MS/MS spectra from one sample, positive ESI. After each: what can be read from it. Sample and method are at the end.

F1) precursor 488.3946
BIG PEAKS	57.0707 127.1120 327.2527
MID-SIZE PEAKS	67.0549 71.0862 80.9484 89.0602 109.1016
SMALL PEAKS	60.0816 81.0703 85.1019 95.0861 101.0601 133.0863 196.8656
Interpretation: Best ion formula, uncertain: C27H54NO6+. It comes off at 31.2 min.
Peak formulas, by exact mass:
- 127.1120 C8H15O+
- 109.1016 C8H13+
- 95.0861 C7H11+
- 71.0862 C5H11+
- 67.0549 C5H7+
- 57.0707 C4H9+

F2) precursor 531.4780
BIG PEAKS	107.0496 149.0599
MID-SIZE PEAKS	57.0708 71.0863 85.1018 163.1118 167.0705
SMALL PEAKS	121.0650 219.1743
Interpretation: Likely Irganox 1076, CCCCCCCCCCCCCCCCCCOC(=O)CCc1cc(C(C)(C)C)c(O)c(C(C)(C)C)c1 or a close isomer (C35H62O3, [M+H]+). It comes off at 31.2 min.
Peak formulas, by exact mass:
- 167.0705 C9H11O3+
- 163.1118 C11H15O+
- 149.0599 C9H9O2+
- 107.0496 C7H7O+
- 85.1018 C6H13+
- 71.0863 C5H11+
- 57.0708 C4H9+
Possible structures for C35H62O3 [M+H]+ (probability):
- 0.77 Irganox 1076, CCCCCCCCCCCCCCCCCCOC(=O)CCc1cc(C(C)(C)C)c(O)c(C(C)(C)C)c1
- 0.04 octadecyl 3-[3,5-di(butan-2-yl)-4-hydroxyphenyl]propanoate, CCCCCCCCCCCCCCCCCCOC(=O)CCc1cc(C(C)CC)c(O)c(C(C)CC)c1
- 0.19 something else

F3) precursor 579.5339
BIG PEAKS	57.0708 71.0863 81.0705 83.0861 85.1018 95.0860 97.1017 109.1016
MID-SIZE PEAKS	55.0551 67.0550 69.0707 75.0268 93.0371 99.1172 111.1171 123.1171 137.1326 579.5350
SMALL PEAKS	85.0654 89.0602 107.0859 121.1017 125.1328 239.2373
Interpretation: C37H71O4+; most likely C37H72O5 as [M+H-H2O]+. No structure assigned. Class: Glycerolipids. It comes off at 31.0 min.
Peak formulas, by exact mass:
- 579.5350 C37H71O4+ (precursor)
- 137.1326 C10H17+
- 123.1171 C9H15+
- 111.1171 C8H15+
- 109.1016 C8H13+
- 99.1172 C7H15+
- 97.1017 C7H13+
- 95.0860 C7H11+
- 85.1018 C6H13+
- 83.0861 C6H11+
- 81.0705 C6H9+
- 71.0863 C5H11+
- 69.0707 C5H9+
- 67.0550 C5H7+
- 57.0708 C4H9+
- 55.0551 C4H7+

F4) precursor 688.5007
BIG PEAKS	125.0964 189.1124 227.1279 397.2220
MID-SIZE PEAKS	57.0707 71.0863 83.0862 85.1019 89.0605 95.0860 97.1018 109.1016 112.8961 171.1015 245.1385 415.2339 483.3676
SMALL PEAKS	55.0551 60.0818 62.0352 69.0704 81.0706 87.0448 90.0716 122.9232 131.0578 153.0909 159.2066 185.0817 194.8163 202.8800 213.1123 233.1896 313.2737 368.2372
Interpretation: Best ion formula, uncertain: C37H70NO10+. It comes off at 31.4 min.
Peak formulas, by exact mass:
- 415.2339 C21H35O8+
- 245.1385 C12H21O5+
- 227.1279 C12H19O4+
- 213.1123 C11H17O4+
- 189.1124 C9H17O4+
- 171.1015 C9H15O3+
- 125.0964 C8H13O+
- 109.1016 C8H13+
- 97.1018 C7H13+
- 95.0860 C7H11+
- 85.1019 C6H13+
- 83.0862 C6H11+
- 81.0706 C6H9+
- 71.0863 C5H11+
- 57.0707 C4H9+
- 55.0551 C4H7+

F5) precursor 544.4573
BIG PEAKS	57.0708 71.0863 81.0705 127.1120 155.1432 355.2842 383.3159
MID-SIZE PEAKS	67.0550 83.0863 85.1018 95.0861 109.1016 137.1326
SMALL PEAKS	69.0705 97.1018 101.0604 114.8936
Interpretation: Ion formula C31H62NO6+; adduct and structure open. It comes off at 31.6 min.
Peak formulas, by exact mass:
- 383.3159 C23H43O4+ (C8H19NO2 lost)
- 155.1432 C10H19O+
- 137.1326 C10H17+
- 127.1120 C8H15O+
- 109.1016 C8H13+
- 95.0861 C7H11+
- 85.1018 C6H13+
- 83.0863 C6H11+
- 81.0705 C6H9+
- 71.0863 C5H11+
- 67.0550 C5H7+
- 57.0708 C4H9+

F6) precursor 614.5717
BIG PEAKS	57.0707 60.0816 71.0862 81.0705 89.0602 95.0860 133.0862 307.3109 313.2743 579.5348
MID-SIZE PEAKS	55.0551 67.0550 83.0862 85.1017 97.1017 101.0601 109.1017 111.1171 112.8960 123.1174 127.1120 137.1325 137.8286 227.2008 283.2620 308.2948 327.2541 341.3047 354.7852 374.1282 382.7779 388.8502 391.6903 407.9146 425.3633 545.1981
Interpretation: Ion formula C37H76NO5+; adduct and structure open. It comes off at 31.3 min.
Peak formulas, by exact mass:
- 327.2541 C19H35O4+
- 313.2743 C19H37O3+
- 227.2008 C14H27O2+
- 137.1325 C10H17+
- 127.1120 C8H15O+
- 123.1174 C9H15+
- 111.1171 C8H15+
- 109.1017 C8H13+
- 101.0601 C5H9O2+
- 97.1017 C7H13+
- 95.0860 C7H11+
- 85.1017 C6H13+
- 83.0862 C6H11+
- 81.0705 C6H9+
- 71.0862 C5H11+
- 67.0550 C5H7+
- 57.0707 C4H9+
- 55.0551 C4H7+

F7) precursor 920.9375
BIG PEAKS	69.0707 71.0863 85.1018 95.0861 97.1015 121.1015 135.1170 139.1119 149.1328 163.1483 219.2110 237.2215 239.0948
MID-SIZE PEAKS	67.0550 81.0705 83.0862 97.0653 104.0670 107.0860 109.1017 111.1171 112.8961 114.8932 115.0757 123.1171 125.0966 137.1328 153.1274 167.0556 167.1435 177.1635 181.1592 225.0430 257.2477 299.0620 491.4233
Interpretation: Small ions: 167.1435 C11H19O+, 163.1483 C12H19+, 149.1328 C11H17+, 139.1119 C9H15O+, 137.1328 C10H17+, 135.1170 C10H15+, 125.0966 C8H13O+, 123.1171 C9H15+, 121.1015 C9H13+, 115.0757 C6H11O2+, 111.1171 C8H15+, 109.1017 C8H13+, 107.0860 C8H11+, 97.1015 C7H13+, 97.0653 C6H9O+, 95.0861 C7H11+, 85.1018 C6H13+, 83.0862 C6H11+, 81.0705 C6H9+, 71.0863 C5H11+, 69.0707 C5H9+, 67.0550 C5H7+. It comes off at 31.2 min.

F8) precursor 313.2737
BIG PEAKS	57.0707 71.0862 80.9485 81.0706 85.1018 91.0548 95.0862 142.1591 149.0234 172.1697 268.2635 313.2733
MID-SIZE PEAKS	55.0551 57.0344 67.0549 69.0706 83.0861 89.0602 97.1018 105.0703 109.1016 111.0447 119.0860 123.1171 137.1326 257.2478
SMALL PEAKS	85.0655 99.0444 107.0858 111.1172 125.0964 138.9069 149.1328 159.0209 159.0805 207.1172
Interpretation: Ion formula C19H37O3+; adduct and structure open. May be an in-source fragment. It comes off at 31.2 min.
Peak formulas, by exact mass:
- 313.2733 C19H37O3+ (precursor)
- 257.2478 C16H33O2+ (C3H4O lost)
- 137.1326 C10H17+ (C9H20O3 lost)
- 123.1171 C9H15+ (C10H22O3 lost)
- 119.0860 C9H11+ (C10H26O3 lost)
- 111.1172 C8H15+
- 111.0447 C6H7O2+
- 109.1016 C8H13+
- 107.0858 C8H11+
- 105.0703 C8H9+
- 97.1018 C7H13+
- 95.0862 C7H11+
- 91.0548 C7H7+
- 85.1018 C6H13+
- 85.0655 C5H9O+
- 83.0861 C6H11+
- 81.0706 C6H9+
- 71.0862 C5H11+
- 69.0706 C5H9+
- 67.0549 C5H7+
- 57.0707 C4H9+
- 57.0344 C3H5O+
- 55.0551 C4H7+

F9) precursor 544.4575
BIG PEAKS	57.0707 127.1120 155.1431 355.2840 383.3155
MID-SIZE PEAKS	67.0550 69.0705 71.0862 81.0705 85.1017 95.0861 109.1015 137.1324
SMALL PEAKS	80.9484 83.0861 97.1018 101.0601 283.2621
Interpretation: Ion formula C31H62NO6+; adduct and structure open. It comes off at 31.0 min.
Peak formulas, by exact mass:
- 155.1431 C10H19O+
- 137.1324 C10H17+
- 127.1120 C8H15O+
- 109.1015 C8H13+
- 95.0861 C7H11+
- 85.1017 C6H13+
- 81.0705 C6H9+
- 71.0862 C5H11+
- 69.0705 C5H9+
- 67.0550 C5H7+
- 57.0707 C4H9+

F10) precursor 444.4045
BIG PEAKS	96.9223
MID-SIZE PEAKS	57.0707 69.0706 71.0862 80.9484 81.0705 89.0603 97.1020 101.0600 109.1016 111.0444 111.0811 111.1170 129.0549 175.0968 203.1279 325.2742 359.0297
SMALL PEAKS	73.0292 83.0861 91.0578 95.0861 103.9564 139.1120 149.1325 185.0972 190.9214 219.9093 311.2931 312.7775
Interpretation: Small ions: 129.0549 C6H9O3+, 111.1170 C8H15+, 111.0811 C7H11O+, 111.0444 C6H7O2+, 109.1016 C8H13+, 101.0600 C5H9O2+, 97.1020 C7H13+, 89.0603 C4H9O2+, 81.0705 C6H9+, 71.0862 C5H11+, 69.0706 C5H9+. Often a marker: 89.0603 (polyethylene glycol unit); isomers are possible. It comes off at 31.3 min.

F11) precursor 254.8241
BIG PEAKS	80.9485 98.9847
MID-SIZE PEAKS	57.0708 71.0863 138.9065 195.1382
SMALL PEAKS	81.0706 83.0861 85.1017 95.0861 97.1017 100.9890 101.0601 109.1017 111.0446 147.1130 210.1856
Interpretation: Likely salt cluster ion: Cl4Na5+. It comes off at 31.6 min.

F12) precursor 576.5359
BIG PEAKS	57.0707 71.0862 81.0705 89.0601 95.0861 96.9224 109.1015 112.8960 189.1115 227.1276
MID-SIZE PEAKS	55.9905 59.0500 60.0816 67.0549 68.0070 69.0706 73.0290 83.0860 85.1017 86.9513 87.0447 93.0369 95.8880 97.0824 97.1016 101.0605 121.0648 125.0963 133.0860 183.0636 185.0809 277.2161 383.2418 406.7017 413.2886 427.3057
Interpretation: Small ions: 133.0860 C6H13O3+, 125.0963 C8H13O+, 121.0648 C8H9O+, 109.1015 C8H13+, 101.0605 C5H9O2+, 97.1016 C7H13+, 95.0861 C7H11+, 89.0601 C4H9O2+, 87.0447 C4H7O2+, 85.1017 C6H13+, 83.0860 C6H11+, 81.0705 C6H9+, 73.0290 C3H5O2+, 71.0862 C5H11+, 69.0706 C5H9+, 67.0549 C5H7+. Often a marker: 89.0601 (polyethylene glycol unit); isomers are possible. It comes off at 31.0 min.

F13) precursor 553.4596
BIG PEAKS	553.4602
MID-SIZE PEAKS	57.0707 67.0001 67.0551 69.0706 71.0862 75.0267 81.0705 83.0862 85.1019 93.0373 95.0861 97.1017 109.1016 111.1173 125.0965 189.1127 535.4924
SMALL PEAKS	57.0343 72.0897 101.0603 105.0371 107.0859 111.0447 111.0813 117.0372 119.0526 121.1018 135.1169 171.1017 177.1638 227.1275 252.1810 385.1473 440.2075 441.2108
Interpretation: Ion formula C35H62NaO3+; adduct and structure open. This ion alone may not settle the call. It comes off at 31.1 min.
Peak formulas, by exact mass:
- 553.4602 C35H62NaO3+ (precursor)
- 177.1638 C13H21+
- 171.1017 C9H15O3+
- 135.1169 C10H15+
- 125.0965 C8H13O+
- 121.1018 C9H13+
- 111.1173 C8H15+
- 111.0813 C7H11O+
- 111.0447 C6H7O2+
- 109.1016 C8H13+
- 107.0859 C8H11+
- 101.0603 C5H9O2+
- 97.1017 C7H13+
- 95.0861 C7H11+
- 85.1019 C6H13+
- 83.0862 C6H11+
- 81.0705 C6H9+
- 71.0862 C5H11+
- 69.0706 C5H9+
- 67.0551 C5H7+
- 57.0707 C4H9+
- 57.0343 C3H5O+

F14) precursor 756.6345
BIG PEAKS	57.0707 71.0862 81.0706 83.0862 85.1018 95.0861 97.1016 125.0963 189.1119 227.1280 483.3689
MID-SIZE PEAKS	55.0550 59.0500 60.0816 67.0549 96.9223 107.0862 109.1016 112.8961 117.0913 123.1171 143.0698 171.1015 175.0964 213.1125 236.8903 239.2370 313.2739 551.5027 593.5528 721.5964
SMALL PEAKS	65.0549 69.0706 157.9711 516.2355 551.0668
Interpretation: C44H86NO8+; most likely C44H82O8 as [M+NH4]+. No structure assigned. It comes off at 31.5 min.
Peak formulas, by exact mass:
- 593.5528 C38H73O4+ (C6H13NO4 lost)
- 483.3689 C28H51O6+
- 313.2739 C19H37O3+
- 239.2370 C16H31O+
- 227.1280 C12H19O4+
- 213.1125 C11H17O4+
- 189.1119 C9H17O4+
- 175.0964 C8H15O4+
- 171.1015 C9H15O3+
- 125.0963 C8H13O+
- 123.1171 C9H15+
- 117.0913 C6H13O2+
- 109.1016 C8H13+
- 107.0862 C8H11+
- 97.1016 C7H13+
- 95.0861 C7H11+
- 85.1018 C6H13+
- 83.0862 C6H11+
- 81.0706 C6H9+
- 71.0862 C5H11+
- 69.0706 C5H9+
- 67.0549 C5H7+
- 59.0500 C3H7O+
- 57.0707 C4H9+
- 55.0550 C4H7+
Possible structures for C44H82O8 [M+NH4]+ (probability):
- 0.05 CCCCCCCCCCCCCCCC(=O)OCC(COC(=O)CCCCCCCCCCCCCCC)OC(=O)CC(C)CCC(C)C(=O)O
- 0.95 something else

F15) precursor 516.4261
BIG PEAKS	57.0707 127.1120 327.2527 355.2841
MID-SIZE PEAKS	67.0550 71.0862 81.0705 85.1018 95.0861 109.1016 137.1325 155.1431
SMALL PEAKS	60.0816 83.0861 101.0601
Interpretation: Ion formula C29H58NO6+; adduct and structure open. Class: Glycerolipids. It comes off at 31.2 min.
Peak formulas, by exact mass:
- 155.1431 C10H19O+
- 137.1325 C10H17+
- 127.1120 C8H15O+
- 109.1016 C8H13+
- 95.0861 C7H11+
- 85.1018 C6H13+
- 81.0705 C6H9+
- 71.0862 C5H11+
- 67.0550 C5H7+
- 57.0707 C4H9+

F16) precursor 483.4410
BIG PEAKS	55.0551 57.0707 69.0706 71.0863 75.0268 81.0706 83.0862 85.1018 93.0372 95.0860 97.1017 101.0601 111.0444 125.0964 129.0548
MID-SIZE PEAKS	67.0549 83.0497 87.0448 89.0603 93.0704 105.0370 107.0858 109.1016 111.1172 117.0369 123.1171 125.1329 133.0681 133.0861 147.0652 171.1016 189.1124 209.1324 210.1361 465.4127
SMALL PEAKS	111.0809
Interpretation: Best ion formula, uncertain: C30H59O4+. It comes off at 31.2 min.
Peak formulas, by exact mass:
- 189.1124 C9H17O4+
- 171.1016 C9H15O3+
- 147.0652 C6H11O4+
- 129.0548 C6H9O3+
- 125.1329 C9H17+
- 125.0964 C8H13O+
- 123.1171 C9H15+
- 111.1172 C8H15+
- 111.0809 C7H11O+
- 111.0444 C6H7O2+
- 109.1016 C8H13+
- 107.0858 C8H11+
- 101.0601 C5H9O2+
- 97.1017 C7H13+
- 95.0860 C7H11+
- 93.0704 C7H9+
- 87.0448 C4H7O2+
- 85.1018 C6H13+
- 83.0862 C6H11+
- 83.0497 C5H7O+
- 81.0706 C6H9+
- 71.0863 C5H11+
- 69.0706 C5H9+
- 67.0549 C5H7+
- 57.0707 C4H9+
- 55.0551 C4H7+

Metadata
Species named by the depositors: Bathymodiolus antarcticus|1684310
MS platform: Q Exactive
Preparation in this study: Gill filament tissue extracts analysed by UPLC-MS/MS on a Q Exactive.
Material: gill filament
Title: MetaboLights MTBLS746 - GNPS Spatial metabolomics of in situ, host-microbe interactions (UPLC-MS/MS assay)
Repository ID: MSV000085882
